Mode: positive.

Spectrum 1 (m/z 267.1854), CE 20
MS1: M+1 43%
118.061 Th / 213,
119.074 Th / 175,
158.038 Th / 267,
166.056 Th / 359,
166.065 Th / 999 <C12H8N+ (C6H15N lost)>,
167.073 Th / 663,
168.070 Th / 97,
168.080 Th / 88 <C12H10N+ (C6H13N lost)>,
169.091 Th / 93,
181.085 Th / 129,
182.083 Th / 204,
182.094 Th / 89,
183.080 Th / 203,
183.094 Th / 775 <C12H11N2+ (C6H12 lost)>,
184.102 Th / 929,
185.094 Th / 226,
210.113 Th / 201,
211.124 Th / 421 <C14H15N2+ (C4H8 lost)>
Identity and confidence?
Ion C18H23N2+, likely [M+H]+ of C18H22N2; structure open. A better scan would help confirm this. Observed at 0.8 min.

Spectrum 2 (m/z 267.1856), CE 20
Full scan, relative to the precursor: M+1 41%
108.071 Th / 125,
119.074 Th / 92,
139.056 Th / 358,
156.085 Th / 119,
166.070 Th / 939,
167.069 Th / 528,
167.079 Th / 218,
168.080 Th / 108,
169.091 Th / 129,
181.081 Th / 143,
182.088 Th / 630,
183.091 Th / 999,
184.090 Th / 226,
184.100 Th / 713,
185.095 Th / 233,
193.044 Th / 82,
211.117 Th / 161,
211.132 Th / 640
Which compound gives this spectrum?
The ion is C18H23N2+. A better scan would help confirm this. Much of the strong signal is not assigned to this ion. Observed at 0.9 min.

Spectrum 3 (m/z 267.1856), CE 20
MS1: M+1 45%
128.071 Th / 151,
139.056 Th / 99 <C11H7+ (C7H16N2 lost)>,
140.051 Th / 107 <C10H6N+ (C8H17N lost)>,
166.064 Th / 999 <C12H8N+ (C6H15N lost)>,
167.074 Th / 695,
168.068 Th / 88,
169.091 Th / 90,
182.083 Th / 257,
183.092 Th / 789 <C12H11N2+ (C6H12 lost)>,
184.098 Th / 716,
185.089 Th / 98,
185.097 Th / 176,
185.107 Th / 187 <C12H13N2+ (C6H10 lost)>,
197.104 Th / 80,
211.108 Th / 66,
211.123 Th / 350 <C14H15N2+ (C4H8 lost)>,
219.900 Th / 179,
267.189 Th / 181
Identity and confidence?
Ion C18H23N2+, likely [M+H]+ of C18H22N2; structure open. Observed at 0.8 min.

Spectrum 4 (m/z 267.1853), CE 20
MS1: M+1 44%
118.066 Th / 138 <C8H8N+ (C10H15N lost)>,
127.056 Th / 71 <C10H7+ (C8H16N2 lost)>,
139.055 Th / 111 <C11H7+ (C7H16N2 lost)>,
140.054 Th / 102,
166.065 Th / 999 <C12H8N+ (C6H15N lost)>,
167.074 Th / 357,
168.078 Th / 142,
169.088 Th / 77,
181.082 Th / 96,
182.083 Th / 346,
182.097 Th / 58 <C13H12N+ (C5H11N lost)>,
183.075 Th / 77,
183.089 Th / 545,
184.100 Th / 610,
185.106 Th / 98,
210.119 Th / 114,
211.125 Th / 344 <C14H15N2+ (C4H8 lost)>,
212.123 Th / 57
Which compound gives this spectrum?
Ion C18H23N2+, likely [M+H]+ of C18H22N2; structure open. A better scan would help confirm this. Observed at 0.8 min.

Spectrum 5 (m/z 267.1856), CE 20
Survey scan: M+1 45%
107.062 Th / 103,
118.063 Th / 88,
139.052 Th / 94,
139.060 Th / 46,
140.040 Th / 65,
166.066 Th / 999 <C12H8N+ (C6H15N lost)>,
167.063 Th / 145,
167.073 Th / 272,
169.091 Th / 178,
182.084 Th / 418,
183.092 Th / 951 <C12H11N2+ (C6H12 lost)>,
184.091 Th / 331,
184.103 Th / 328,
185.106 Th / 171 <C12H13N2+ (C6H10 lost)>,
210.110 Th / 67,
211.119 Th / 449,
211.129 Th / 217,
212.130 Th / 50
What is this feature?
Tentative composition C18H23N2+. Observed at 0.8 min.

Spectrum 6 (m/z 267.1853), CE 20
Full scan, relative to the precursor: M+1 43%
118.067 Th / 92 <C8H8N+ (C10H15N lost)>,
128.066 Th / 76,
139.057 Th / 278,
156.072 Th / 135,
166.064 Th / 828 <C12H8N+ (C6H15N lost)>,
167.064 Th / 92,
167.072 Th / 231,
167.082 Th / 105,
169.088 Th / 208,
182.080 Th / 360,
182.090 Th / 238,
183.093 Th / 999 <C12H11N2+ (C6H12 lost)>,
184.097 Th / 538,
185.103 Th / 225,
194.075 Th / 70,
211.115 Th / 286,
211.127 Th / 279,
212.122 Th / 79
Identity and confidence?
Ion C18H23N2+, likely [M+H]+ of C18H22N2; structure open. Observed at 0.8 min.

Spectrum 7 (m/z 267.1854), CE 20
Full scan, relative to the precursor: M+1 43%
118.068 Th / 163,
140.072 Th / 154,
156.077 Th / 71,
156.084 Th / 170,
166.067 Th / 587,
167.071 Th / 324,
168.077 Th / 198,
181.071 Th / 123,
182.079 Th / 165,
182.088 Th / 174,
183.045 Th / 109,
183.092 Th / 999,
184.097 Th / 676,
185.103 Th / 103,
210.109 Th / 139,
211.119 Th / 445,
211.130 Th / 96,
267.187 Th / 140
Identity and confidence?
The ion is C18H23N2+. A better scan would help confirm this. Much of the strong signal is not assigned to this ion. Observed at 0.8 min.

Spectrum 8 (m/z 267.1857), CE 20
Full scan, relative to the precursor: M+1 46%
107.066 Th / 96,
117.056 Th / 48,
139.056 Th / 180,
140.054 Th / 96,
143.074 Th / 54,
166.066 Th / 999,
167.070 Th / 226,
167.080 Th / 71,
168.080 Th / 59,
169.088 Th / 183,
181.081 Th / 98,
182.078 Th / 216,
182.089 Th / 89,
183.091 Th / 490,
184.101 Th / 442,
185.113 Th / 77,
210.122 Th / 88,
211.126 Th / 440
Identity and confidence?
Formula: undetermined. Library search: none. Observed at 0.8 min.

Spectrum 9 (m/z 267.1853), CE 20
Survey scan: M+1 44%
119.062 Th / 74 <C7H7N2+ (C11H16 lost)>,
130.070 Th / 71,
139.061 Th / 75,
156.080 Th / 66 <C11H10N+ (C7H13N lost)>,
166.066 Th / 999 <C12H8N+ (C6H15N lost)>,
167.072 Th / 464,
168.071 Th / 113,
169.091 Th / 107,
182.087 Th / 219,
183.093 Th / 942 <C12H11N2+ (C6H12 lost)>,
184.079 Th / 166,
184.098 Th / 744,
185.097 Th / 84,
185.113 Th / 69,
210.117 Th / 108,
211.122 Th / 514 <C14H15N2+ (C4H8 lost)>,
253.165 Th / 78,
267.186 Th / 70 <C18H23N2+ (precursor)>
Best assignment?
Ion C18H23N2+, likely [M+H]+ of C18H22N2; structure open. Observed at 0.8 min.

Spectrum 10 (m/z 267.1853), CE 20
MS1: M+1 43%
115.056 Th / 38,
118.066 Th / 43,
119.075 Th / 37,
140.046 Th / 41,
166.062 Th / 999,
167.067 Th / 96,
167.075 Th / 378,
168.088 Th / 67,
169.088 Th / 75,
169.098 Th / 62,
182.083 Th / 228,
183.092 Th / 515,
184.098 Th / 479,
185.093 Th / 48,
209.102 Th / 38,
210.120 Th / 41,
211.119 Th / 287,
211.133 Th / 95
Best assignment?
The ion is C18H23N2+. A better scan would help confirm this. Much of the strong signal is not assigned to this ion. Observed at 0.9 min.

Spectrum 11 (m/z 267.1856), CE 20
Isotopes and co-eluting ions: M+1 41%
119.064 Th / 100,
129.066 Th / 90,
130.077 Th / 61,
139.057 Th / 110,
140.044 Th / 51,
156.088 Th / 69,
166.064 Th / 999 <C12H8N+ (C6H15N lost)>,
167.074 Th / 447,
168.079 Th / 100,
169.077 Th / 43,
181.046 Th / 47,
182.072 Th / 54,
182.086 Th / 285,
183.090 Th / 685 <C12H11N2+ (C6H12 lost)>,
184.098 Th / 313,
185.060 Th / 202,
210.114 Th / 262,
211.124 Th / 614 <C14H15N2+ (C4H8 lost)>
What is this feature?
Tentative composition C18H23N2+. Observed at 0.9 min.

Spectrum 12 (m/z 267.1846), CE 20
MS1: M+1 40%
118.065 Th / 90 <C8H8N+ (C10H15N lost)>,
129.064 Th / 147,
156.077 Th / 146,
166.066 Th / 999 <C12H8N+ (C6H15N lost)>,
166.073 Th / 313,
167.059 Th / 191 <C11H7N2+ (C7H16 lost)>,
167.074 Th / 494,
168.079 Th / 217,
169.087 Th / 151,
181.076 Th / 151 <C12H9N2+ (C6H14 lost)>,
182.088 Th / 191,
183.093 Th / 910 <C12H11N2+ (C6H12 lost)>,
184.097 Th / 703,
184.107 Th / 249,
210.112 Th / 93,
211.123 Th / 669 <C14H15N2+ (C4H8 lost)>,
212.125 Th / 112,
267.184 Th / 138 <C18H23N2+ (precursor)>
What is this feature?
Ion C18H23N2+, likely [M+H]+ of C18H22N2; structure open. A better scan would help confirm this. Observed at 0.8 min.

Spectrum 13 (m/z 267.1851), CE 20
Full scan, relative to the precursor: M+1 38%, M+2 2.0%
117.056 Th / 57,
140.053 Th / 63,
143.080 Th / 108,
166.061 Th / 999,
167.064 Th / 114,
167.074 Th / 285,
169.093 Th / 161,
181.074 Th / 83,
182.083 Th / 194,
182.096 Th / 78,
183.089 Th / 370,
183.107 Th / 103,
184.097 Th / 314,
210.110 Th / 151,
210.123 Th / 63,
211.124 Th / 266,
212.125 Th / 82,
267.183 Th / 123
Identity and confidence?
The ion is C18H23N2+. A better scan would help confirm this. Much of the strong signal is not assigned to this ion. Observed at 0.9 min.

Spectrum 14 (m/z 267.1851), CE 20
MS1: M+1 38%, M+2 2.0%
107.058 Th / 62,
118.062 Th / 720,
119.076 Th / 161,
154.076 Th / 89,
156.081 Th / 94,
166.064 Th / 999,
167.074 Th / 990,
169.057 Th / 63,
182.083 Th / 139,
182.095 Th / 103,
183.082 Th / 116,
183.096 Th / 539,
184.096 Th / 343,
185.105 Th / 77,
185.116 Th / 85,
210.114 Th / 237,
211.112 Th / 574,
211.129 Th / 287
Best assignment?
The ion is C18H23N2+. A better scan would help confirm this. Much of the strong signal is not assigned to this ion. Observed at 0.9 min.

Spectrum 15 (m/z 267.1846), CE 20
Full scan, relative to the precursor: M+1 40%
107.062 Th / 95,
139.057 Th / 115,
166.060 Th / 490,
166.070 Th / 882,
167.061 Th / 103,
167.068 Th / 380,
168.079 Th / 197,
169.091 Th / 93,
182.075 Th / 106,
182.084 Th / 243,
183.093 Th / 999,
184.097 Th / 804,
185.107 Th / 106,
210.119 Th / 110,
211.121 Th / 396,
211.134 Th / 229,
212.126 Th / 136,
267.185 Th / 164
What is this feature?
The ion is C18H23N2+. A better scan would help confirm this. Much of the strong signal is not assigned to this ion. Observed at 0.8 min.

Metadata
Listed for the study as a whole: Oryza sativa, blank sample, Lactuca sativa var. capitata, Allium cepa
Instrument: Waters Xevo G2 Q-Tof
Run details: tissue: leaf, stem; organism: Arachis hypogaea; growth med: soil (promix and vermiculite)
Data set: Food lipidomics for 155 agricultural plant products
